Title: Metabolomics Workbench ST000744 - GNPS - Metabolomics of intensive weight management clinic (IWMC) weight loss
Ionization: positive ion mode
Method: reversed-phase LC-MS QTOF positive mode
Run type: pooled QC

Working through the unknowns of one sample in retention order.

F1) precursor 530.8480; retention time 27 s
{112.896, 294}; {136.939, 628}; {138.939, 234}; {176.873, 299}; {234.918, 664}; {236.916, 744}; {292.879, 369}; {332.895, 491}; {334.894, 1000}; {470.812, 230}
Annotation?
Likely inorganic or metal-containing ion.

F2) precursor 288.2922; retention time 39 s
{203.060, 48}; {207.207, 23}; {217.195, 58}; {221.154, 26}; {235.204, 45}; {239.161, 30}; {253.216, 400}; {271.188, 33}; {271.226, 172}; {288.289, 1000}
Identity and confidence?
Ion formula probably C17H38NO2+.

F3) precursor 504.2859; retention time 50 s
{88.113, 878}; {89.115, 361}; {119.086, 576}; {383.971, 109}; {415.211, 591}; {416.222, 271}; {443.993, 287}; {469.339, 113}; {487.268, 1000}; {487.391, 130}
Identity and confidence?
Small ions: 119.086 C9H11+, 88.113 C5H14N+.

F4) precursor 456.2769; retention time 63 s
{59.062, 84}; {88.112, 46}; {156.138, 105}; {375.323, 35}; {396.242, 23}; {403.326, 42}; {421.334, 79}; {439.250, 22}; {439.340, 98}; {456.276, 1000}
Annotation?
Mass differences fit NH3 to 439.250. Small ions: 88.112 C5H14N+.

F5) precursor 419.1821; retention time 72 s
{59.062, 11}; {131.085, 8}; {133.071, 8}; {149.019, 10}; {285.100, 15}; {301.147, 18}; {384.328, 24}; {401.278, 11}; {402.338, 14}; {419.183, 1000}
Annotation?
Ion formula probably C24H28NaO5+. Another ion of the same compound would help confirm this.

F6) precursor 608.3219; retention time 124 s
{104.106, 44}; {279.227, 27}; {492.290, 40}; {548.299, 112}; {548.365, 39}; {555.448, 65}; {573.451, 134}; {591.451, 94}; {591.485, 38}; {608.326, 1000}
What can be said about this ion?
Mass differences fit C2H4O2 to 548.299. Small ions: 104.106 C5H14NO+.

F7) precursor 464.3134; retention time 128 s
{88.112, 68} = C5H14N+; {171.138, 126} = C10H19O2+; {223.169, 41} = C14H23O2+; {281.052, 37}; {292.301, 165} = C20H38N+ loss of C3H9O6P; {310.313, 111}; {401.346, 42}; {446.304, 81} = C23H45NO5P+ loss of H2O; {447.350, 62}; {464.311, 1000} = C23H47NO6P+ (precursor)
What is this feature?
Probably LPE O-18:2, C23H46NO6P, as [M+H]+.

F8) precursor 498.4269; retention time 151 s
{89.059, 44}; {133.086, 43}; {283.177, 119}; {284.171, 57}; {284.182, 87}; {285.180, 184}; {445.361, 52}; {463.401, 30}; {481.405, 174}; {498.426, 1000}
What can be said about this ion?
Small ions: 133.086 C6H13O3+, 89.059 C4H9O2+.

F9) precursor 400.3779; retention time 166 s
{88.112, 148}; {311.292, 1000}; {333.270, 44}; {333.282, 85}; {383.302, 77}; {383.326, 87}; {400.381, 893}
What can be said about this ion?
Ranked ion formulas (unconfirmed): C24H50NO3+ 0.61. If right, neutral C24H49NO3, [M+H]+. If C24H50NO3+: assigned ions: 311.292 C20H39O2+, 88.112 C5H14N+.

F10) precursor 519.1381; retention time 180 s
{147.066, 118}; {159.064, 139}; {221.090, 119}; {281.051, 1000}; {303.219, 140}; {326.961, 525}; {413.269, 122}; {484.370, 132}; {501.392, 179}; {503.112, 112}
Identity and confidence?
Likely siloxane background ion. A better scan would help confirm this.

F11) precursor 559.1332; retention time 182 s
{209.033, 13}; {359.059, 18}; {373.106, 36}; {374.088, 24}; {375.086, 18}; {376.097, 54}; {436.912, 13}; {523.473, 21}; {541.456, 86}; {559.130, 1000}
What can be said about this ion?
Unknown.

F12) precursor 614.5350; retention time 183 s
{245.225, 142} = C18H29+; {263.239, 224}; {281.247, 1000} = C18H33O2+; {299.257, 309} = C18H35O3+; {317.268, 721} = C18H37O4+; {543.486, 45}; {561.487, 235} = C36H65O4+ loss of 2 H2O + NH3; {579.500, 723} = C36H67O5+ loss of H2O + NH3; {597.514, 581}; {614.534, 453} = C36H72NO6+ (precursor)
Which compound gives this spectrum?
Likely formula C36H68O6 ([M+NH4]+, ion C36H72NO6+).

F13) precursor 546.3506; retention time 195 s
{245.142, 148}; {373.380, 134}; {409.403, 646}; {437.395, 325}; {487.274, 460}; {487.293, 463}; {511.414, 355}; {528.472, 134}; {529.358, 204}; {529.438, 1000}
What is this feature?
Mass differences fit C3H9N to 487.274.

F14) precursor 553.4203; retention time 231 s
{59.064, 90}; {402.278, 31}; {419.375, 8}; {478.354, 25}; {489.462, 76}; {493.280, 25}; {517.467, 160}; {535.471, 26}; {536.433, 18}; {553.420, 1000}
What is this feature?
Ion formula probably C31H57N2O6+. Another ion of the same compound would help confirm this.

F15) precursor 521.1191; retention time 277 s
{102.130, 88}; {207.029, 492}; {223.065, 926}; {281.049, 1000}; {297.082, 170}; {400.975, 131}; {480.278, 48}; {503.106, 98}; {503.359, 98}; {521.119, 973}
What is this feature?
Likely siloxane background ion.

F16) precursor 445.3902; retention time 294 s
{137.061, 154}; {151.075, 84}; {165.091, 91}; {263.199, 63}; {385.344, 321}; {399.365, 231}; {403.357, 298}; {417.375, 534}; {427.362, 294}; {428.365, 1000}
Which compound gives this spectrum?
Mass differences fit NH3 to 428.365. Small ions: 137.061 C8H9O2+.

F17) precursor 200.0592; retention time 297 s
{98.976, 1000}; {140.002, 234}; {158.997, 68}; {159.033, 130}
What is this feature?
Reads as calcium adduct ion (CaC7H14NO3+).

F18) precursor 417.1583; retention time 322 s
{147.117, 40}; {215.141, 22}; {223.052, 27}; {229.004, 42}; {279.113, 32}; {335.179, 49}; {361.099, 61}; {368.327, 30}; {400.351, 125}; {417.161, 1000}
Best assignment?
Small ions: 147.117 C11H15+.

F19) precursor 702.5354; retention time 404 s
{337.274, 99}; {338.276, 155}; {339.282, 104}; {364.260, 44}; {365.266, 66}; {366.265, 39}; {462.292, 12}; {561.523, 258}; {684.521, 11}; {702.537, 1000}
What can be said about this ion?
Probably PE O-34:3, C39H74NO7P, as [M+H]+. What was isolated is the M+2 isotope of that ion.

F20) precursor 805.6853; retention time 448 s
{184.073, 1000} = C5H15NO4P+; {185.072, 46}; {414.267, 46}; {622.485, 120}; {622.610, 60} = C40H80NO3+ loss of C5H14NO4P; {746.484, 105}; {746.596, 194}; {747.611, 224}; {776.587, 47}; {796.624, 71}
Identity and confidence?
Ion formula probably C45H94N2O7P+.

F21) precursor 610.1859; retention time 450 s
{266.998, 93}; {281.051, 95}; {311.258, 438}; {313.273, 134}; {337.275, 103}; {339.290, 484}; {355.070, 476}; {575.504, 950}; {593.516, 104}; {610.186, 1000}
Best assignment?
Likely siloxane background ion.

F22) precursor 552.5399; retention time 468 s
{59.064, 41}; {252.263, 148}; {264.268, 1000} = C18H34N+; {282.286, 283}; {534.527, 446} = C35H68NO2+ loss of H2O; {552.542, 488}
What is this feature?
A weak lead: Cer 35:1;O2, C35H69NO3, [M+H]+. A better scan would help confirm this.

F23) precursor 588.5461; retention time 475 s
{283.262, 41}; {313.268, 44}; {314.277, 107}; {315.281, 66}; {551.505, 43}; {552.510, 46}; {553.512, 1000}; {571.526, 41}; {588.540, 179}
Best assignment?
Ion formula probably C35H72NO5+. What was isolated is the M+2 isotope of that ion.

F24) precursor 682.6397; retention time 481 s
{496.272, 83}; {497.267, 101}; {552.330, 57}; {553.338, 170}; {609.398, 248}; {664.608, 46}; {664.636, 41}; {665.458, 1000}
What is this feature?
Ion formula probably C42H84NO5+. Much of the strong signal is not assigned to this ion.

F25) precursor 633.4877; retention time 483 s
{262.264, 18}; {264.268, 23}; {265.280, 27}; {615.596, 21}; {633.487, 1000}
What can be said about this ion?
Ion formula probably C37H70KO5+. Another ion of the same compound would help confirm this.

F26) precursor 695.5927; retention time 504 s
{580.535, 1000} = C39H68N2O+•
What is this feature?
Ion formula probably C41H79N2O6+. Another ion of the same compound would help confirm this.

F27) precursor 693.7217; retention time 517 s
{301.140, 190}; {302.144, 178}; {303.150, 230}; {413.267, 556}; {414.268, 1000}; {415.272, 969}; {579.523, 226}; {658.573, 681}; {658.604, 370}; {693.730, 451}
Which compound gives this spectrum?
No annotation.

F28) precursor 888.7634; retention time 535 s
{573.488, 57} = C37H65O4+; {575.500, 102} = C37H67O4+; {597.484, 91}; {599.501, 55} = C39H67O4+; {853.728, 1000} = C55H97O6+ loss of H2O + NH3; {888.763, 521} = C55H102NO7+ (precursor)
What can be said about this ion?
Likely formula C55H98O7 ([M+NH4]+, ion C55H102NO7+). Class: Glycerolipids.

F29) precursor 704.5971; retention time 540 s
{184.071, 176}; {185.070, 47}; {367.337, 70} = C27H43+; {367.354, 44} = C24H47O2+; {369.352, 1000} = C27H45+; {644.741, 46}; {669.451, 47}; {669.556, 279} = C47H73O2+ loss of H2O + NH3; {669.601, 59}; {687.469, 48}
Best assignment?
Probably CE 20:5;O, C47H74O3, as [M+NH4]+.

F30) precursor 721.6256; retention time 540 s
{59.062, 965}; {88.111, 1000} = C5H14N+; {369.352, 334} = C27H45+; {370.353, 447}; {397.268, 424}; {579.536, 160} = C40H69NO+•; {580.532, 293} = C39H68N2O+•; {634.652, 444}; {686.628, 136}; {704.650, 138}
Best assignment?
Ion formula probably C47H81N2O3+. Another ion of the same compound would help confirm this.
